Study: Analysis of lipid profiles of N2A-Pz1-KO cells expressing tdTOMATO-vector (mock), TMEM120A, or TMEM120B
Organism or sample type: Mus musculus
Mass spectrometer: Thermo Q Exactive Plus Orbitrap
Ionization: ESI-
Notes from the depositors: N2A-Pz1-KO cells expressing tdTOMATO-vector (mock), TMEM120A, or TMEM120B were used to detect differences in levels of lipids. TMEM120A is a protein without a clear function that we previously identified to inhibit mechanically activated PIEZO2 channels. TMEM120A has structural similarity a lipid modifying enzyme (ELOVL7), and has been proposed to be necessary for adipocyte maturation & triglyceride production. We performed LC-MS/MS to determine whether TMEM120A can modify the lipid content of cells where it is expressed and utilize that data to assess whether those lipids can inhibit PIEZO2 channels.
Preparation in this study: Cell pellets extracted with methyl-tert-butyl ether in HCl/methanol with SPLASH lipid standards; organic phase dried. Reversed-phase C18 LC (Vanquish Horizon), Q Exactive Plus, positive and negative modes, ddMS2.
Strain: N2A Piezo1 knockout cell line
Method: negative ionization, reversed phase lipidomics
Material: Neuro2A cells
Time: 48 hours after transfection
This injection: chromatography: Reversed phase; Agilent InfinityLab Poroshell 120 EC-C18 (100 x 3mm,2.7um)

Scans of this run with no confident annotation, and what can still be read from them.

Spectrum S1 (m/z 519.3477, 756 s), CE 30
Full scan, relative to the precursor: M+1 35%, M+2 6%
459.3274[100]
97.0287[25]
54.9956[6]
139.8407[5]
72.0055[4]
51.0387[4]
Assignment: Candidate ion formulas, none certain: C34H47O4- 0.53. Top candidate: [M-H]- of C34H48O4. Under C34H47O4-: assigned ions: 459.3274 C32H43O2-, 97.0287 C5H5O2-. Losses from the precursor: C2H4O2 to 459.3274.

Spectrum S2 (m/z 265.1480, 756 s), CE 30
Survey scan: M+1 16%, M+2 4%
265.1479[100] = C12H25O4S- (precursor)
96.9602[30] = HO4S- loss of C12H24
121.0295[5]
97.0311[4]
133.0089[1]
62.8904[1]
102.1369[1]
175.8650[1]
72.0216[1]
51.0636[1]
Assignment: Likely Dodecyl sulfate, CCCCCCCCCCCCOS(=O)(=O)O or a close isomer (C12H26O4S, [M-H]-). Class: Organic sulfuric acids and derivatives. Estimated probability 0.74.
Candidates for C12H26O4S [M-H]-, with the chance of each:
Dodecyl sulfate, CCCCCCCCCCCCOS(=O)(=O)O (74%)
none of these (26%)

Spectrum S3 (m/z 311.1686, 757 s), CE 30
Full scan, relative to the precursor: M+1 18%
311.1688[100] = C17H27O3S- (precursor)
183.0125[4] = C8H7O3S- loss of C9H20
184.0196[1] = C8H8O3S-•
97.0282[1]
182.8450[1]
154.0043[1]
Assignment: Tentative composition C17H27O3S-. Estimated probability 0.64.
Candidates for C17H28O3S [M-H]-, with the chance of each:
4-undecan-3-ylbenzenesulfonic acid, CCCCCCCCC(CC)c1ccc(S(=O)(=O)O)cc1 (23%)
4-undecylbenzenesulfonic acid, CCCCCCCCCCCc1ccc(S(=O)(=O)O)cc1 (8%)
C11-LAS, CCCCCCC(CCCC)c1ccc(S(=O)(=O)O)cc1 (3%)
none of these (66%)

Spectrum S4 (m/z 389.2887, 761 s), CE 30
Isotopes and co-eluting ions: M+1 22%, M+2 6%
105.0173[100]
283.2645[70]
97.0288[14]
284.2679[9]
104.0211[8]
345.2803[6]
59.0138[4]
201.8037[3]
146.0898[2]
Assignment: No annotation.

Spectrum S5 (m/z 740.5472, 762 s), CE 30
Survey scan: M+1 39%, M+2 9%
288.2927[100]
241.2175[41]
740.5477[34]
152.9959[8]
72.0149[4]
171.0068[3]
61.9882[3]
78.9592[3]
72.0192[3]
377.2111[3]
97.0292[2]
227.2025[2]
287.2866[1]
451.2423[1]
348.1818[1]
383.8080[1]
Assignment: Candidate ion formulas, none certain: C38H79NO10P- 0.86. Top candidate: [M+CH3COO]- of C36H76NO8P. Under C38H79NO10P-: peaks explained: 288.2927 C17H38NO2-, 241.2175 C15H29O2-, 152.9959 C3H6O5P-.

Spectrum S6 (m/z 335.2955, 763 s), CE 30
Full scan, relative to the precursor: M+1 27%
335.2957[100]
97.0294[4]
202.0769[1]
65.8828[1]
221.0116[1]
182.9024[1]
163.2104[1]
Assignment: Candidate ion formulas, none certain: C22H39O2- 0.15.

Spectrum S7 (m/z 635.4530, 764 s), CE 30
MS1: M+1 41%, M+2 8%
59.0138[100] = C2H3O2-
97.0273[9]
201.1343[5]
97.0336[5]
399.8771[4]
89.0240[3]
287.9346[3]
95.0474[3]
127.0636[3]
271.8329[3]
Assignment: Tentative composition C37H63O8-. Estimated probability 0.78.

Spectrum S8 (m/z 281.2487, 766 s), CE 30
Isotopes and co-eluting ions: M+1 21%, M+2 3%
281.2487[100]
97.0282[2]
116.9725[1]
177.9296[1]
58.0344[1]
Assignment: Tentative composition C18H33O2-. Possibly formed in the source.

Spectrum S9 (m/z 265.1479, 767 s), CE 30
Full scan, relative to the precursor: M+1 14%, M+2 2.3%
265.1479[100] = C12H25O4S- (precursor)
96.9602[32] = HO4S- loss of C12H24
121.0296[4]
97.0318[3]
201.9120[1]
92.8638[1]
Assignment: Likely Dodecyl sulfate, CCCCCCCCCCCCOS(=O)(=O)O or a close isomer (C12H26O4S, [M-H]-). Class: Organic sulfuric acids and derivatives. Estimated probability 0.74.
Candidates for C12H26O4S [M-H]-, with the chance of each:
Dodecyl sulfate, CCCCCCCCCCCCOS(=O)(=O)O (74%)
none of these (26%)

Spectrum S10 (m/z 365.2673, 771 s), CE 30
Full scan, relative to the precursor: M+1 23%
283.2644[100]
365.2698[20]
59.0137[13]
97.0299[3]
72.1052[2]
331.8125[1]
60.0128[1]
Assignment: Candidate ion formulas, none certain: C20H36F3O2- 0.17. Low-mass fragments fit 59.0137 C2H3O2-.

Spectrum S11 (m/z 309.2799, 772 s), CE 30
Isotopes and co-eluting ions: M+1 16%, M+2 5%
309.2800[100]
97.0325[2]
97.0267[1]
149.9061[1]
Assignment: Tentative composition C20H37O2-.

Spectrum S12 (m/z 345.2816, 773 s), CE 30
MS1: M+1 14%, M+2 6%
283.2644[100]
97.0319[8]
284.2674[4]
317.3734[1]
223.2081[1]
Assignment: Candidate ion formulas, none certain: C23H37O2- 0.73. Top candidate: [M-H]- of C23H38O2.

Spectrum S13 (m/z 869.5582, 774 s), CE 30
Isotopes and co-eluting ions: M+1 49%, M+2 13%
869.5583[100] = C47H82O12P- (precursor)
97.0299[44] = C5H5O2-
403.2629[44]
241.0126[42]
78.9590[38] = O3P-
303.2331[37] = C20H31O2-
405.2780[12]
259.2433[8] = C19H31-
305.3160[7]
477.3559[7]
278.1290[6]
257.7520[6]
96.9698[6] = H2O4P-
369.8898[6]
380.0182[6]
79.1100[5]
Assignment: A weak lead: PI O-38:5, C47H83O12P, [M-H]-. Estimated probability 0.63.

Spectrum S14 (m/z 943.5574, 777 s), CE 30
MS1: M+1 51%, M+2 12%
281.2486[100] = C18H33O2-
861.5536[90]
241.0122[37] = C6H10O8P-
152.9958[21] = C3H6O5P-
283.2643[18] = C18H35O2-
78.9591[17] = O3P-
279.2322[12] = C18H31O2-
223.0013[11] = C6H8O7P-
579.2949[10] = C27H48O11P-
885.5552[9]
417.2411[9]
96.9698[6] = H2O4P-
297.0374[6] = C9H14O9P-
419.2540[5]
97.0308[5]
315.0494[5]
259.0215[4]
581.3088[3]
240.9883[3]
514.4545[3]
152.1566[3]
Assignment: Probably PI 38:5, C47H81O13P, as [M+CH3COO]-. This ion alone may not settle the call. Estimated probability 0.70.

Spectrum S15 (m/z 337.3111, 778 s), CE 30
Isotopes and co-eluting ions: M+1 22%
337.3114[100] = C22H41O2- (precursor)
255.2333[7] = C16H31O2- loss of C6H10
59.0137[1] = C2H3O2-
Assignment: Ion C22H41O2-, likely [M-H]- of C22H42O2; structure open. Estimated probability 0.84.

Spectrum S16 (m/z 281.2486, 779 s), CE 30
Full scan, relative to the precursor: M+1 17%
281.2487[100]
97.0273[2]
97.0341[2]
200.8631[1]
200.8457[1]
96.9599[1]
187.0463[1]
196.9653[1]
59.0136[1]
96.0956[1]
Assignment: Tentative composition C18H33O2-. Possibly formed in the source.

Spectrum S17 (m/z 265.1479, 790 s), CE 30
265.1480[100] = C12H25O4S- (precursor)
96.9602[26] = HO4S- loss of C12H24
121.0298[4]
97.0296[2] = C5H5O2- loss of C7H20O2S
223.0211[1]
129.1361[1]
83.9144[1]
Assignment: Likely Dodecyl sulfate, CCCCCCCCCCCCOS(=O)(=O)O or a close isomer (C12H26O4S, [M-H]-). Class: Organic sulfuric acids and derivatives. Estimated probability 0.74.
Candidates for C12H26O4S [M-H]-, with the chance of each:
Dodecyl sulfate, CCCCCCCCCCCCOS(=O)(=O)O (74%)
none of these (26%)

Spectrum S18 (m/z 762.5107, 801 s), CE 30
688.5505[100]
301.2176[68] = C20H29O2-
78.9591[56] = O3P-
168.0432[53] = C4H11NO4P-
59.0137[52] = C2H3O2-
281.2487[50] = C18H33O2-
253.2172[25] = C16H29O2-
762.5100[16] = C43H73NO8P- (precursor)
257.2273[10] = C19H29-
227.2017[10] = C14H27O2-
303.2334[9] = C20H31O2-
687.5463[8]
279.2328[8] = C18H31O2-
140.0122[7] = C2H7NO4P-
97.0319[6]
329.2506[4] = C22H33O2-
478.2913[4] = C23H45NO7P-
188.1703[4]
61.9882[4]
87.9054[4]
101.0175[3]
143.1343[3]
Assignment: Tentative composition C43H73NO8P-. Class: Glycerophospholipids. Estimated probability 0.89. The spectrum may be mixed.

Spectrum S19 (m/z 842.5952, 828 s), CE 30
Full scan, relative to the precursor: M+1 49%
283.2644[100] = C18H35O2-
152.9958[98] = C3H6O5P-
305.2487[85] = C20H33O2-
755.5636[80]
337.3118[69] = C22H41O2-
279.2328[65] = C18H31O2-
78.9591[64] = O3P-
281.2491[61] = C18H33O2-
768.5562[52] = C43H79NO8P- loss of C3H6O2
365.3436[48] = C24H45O2-
255.2333[47] = C16H31O2-
97.0294[30] = C5H5O2-
253.2176[28] = C16H29O2-
335.2960[27] = C22H39O2-
59.0137[27] = C2H3O2-
842.5956[22] = C46H85NO10P- (precursor)
419.2566[19]
339.3258[15] = C22H43O2-
473.3042[14] = C25H46O6P-
437.2679[12]
168.0433[11] = C4H11NO4P-
96.9699[9] = H2O4P-
Assignment: Tentative composition C46H85NO10P-. Class: Glycerophospholipids. Estimated probability 0.85.

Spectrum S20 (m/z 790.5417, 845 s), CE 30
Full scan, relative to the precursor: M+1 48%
283.2674[100]
327.2332[87] = C22H31O2-
281.2490[53] = C18H33O2-
253.2174[46] = C16H29O2-
283.2418[27] = C21H31-
59.0137[27] = C2H3O2-
97.0286[26] = C5H5O2-
255.2327[25] = C16H31O2-
790.5436[22] = C45H77NO8P- (precursor)
140.0119[14] = C2H7NO4P-
78.9592[14] = O3P-
716.5309[13]
480.3118[13]
730.5861[12]
196.0385[10] = C5H11NO5P-
168.0435[7] = C4H11NO4P-
229.1961[5] = C17H25-
249.1888[5]
486.4818[5]
612.4735[5]
462.2998[5] = C23H45NO6P-
553.9284[4]
Assignment: Tentative composition C45H77NO8P-. Class: Glycerophospholipids. Estimated probability 0.90.

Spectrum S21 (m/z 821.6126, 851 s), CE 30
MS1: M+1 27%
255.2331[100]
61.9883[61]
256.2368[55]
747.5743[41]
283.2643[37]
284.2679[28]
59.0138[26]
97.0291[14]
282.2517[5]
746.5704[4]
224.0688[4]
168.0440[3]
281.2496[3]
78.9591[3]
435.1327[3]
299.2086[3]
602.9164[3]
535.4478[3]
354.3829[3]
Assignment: The ion is C44H87NO10P-. Class: Glycerophospholipids. The selected precursor is its M+1 isotope peak. Estimated probability 0.98.

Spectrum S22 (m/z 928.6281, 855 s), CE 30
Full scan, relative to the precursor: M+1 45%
141.0170[100] = C4H6NaO4-
281.2492[4] = C18H33O2-
97.0320[2]
205.2158[2]
829.0530[2]
97.0269[2]
332.7406[2]
132.1193[2]
178.9594[2]
202.9746[2]
Assignment: Tentative composition C48H92NNaO12P-. This ion alone may not settle the call. Estimated probability 0.62.
